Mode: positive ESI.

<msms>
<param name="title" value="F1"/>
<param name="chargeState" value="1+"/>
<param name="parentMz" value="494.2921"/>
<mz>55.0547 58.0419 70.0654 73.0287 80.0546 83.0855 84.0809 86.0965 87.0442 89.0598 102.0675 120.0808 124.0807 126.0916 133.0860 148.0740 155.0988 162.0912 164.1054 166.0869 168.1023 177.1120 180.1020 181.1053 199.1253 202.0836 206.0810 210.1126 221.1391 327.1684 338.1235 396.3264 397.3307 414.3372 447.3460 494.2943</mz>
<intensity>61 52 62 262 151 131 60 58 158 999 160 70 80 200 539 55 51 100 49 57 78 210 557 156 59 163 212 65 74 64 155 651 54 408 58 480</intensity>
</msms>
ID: Best ion formula, uncertain: C27H44NO5S+. A better scan would help confirm this. Elutes at 236 s.
Peak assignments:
m/z 55.0547 C4H7+
m/z 70.0654 C4H8N+
m/z 73.0287 C3H5O2+
m/z 83.0855 C6H11+
m/z 84.0809 C5H10N+
m/z 86.0965 C5H12N+
m/z 87.0442 C4H7O2+
m/z 120.0808 C8H10N+
m/z 126.0916 C7H12NO+
m/z 162.0912 C10H12NO+
m/z 166.0869 C9H12NO2+
m/z 168.1023 C9H14NO2+
m/z 180.1020 C10H14NO2+
m/z 206.0810 C11H12NO3+
m/z 210.1126 C11H16NO3+
m/z 396.3264 C27H42NO+
m/z 414.3372 C27H44NO2+
m/z 494.2943 precursor

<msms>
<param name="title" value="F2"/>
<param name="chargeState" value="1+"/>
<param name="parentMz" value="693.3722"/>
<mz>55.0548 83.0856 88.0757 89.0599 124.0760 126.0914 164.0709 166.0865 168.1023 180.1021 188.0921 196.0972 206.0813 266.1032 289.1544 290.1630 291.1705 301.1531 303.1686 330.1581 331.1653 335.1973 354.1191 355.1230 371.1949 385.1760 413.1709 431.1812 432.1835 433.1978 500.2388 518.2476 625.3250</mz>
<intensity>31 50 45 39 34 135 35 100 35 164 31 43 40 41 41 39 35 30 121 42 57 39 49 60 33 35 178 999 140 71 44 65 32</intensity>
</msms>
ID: By mass alone: 126.0914 C7H12NO+, 83.0856 C6H11+. Elutes at 236 s.

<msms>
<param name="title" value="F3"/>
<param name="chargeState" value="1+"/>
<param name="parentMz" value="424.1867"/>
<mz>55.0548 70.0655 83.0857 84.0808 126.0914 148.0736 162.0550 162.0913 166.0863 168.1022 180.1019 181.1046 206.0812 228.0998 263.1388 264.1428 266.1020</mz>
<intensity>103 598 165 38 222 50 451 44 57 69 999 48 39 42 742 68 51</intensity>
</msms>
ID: Tentative formulas, best first: C23H26N3O5+ (93% of fragment height). The first would be C23H25N3O5 as [M+H]+. If C23H26N3O5+: fragments: 266.1020 C13H16NO5+, 263.1388 C14H19N2O3+, 180.1019 C10H14NO2+, 168.1022 C9H14NO2+, 166.0863 C9H12NO2+, 162.0913 C10H12NO+, 162.0550 C9H8NO2+, 126.0914 C7H12NO+, 83.0857 C6H11+, 70.0655 C4H8N+, 55.0548 C4H7+. Elutes at 236 s.

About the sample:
Sample origin: Homo sapiens
Mass spectrometer: Q Exactive
Run details: method: C18 RP UHPLC positive, Q Exactive; material: stool; treatment: stored dry (no buffer)
Study: Neurogerm Core buffer-stored samples.
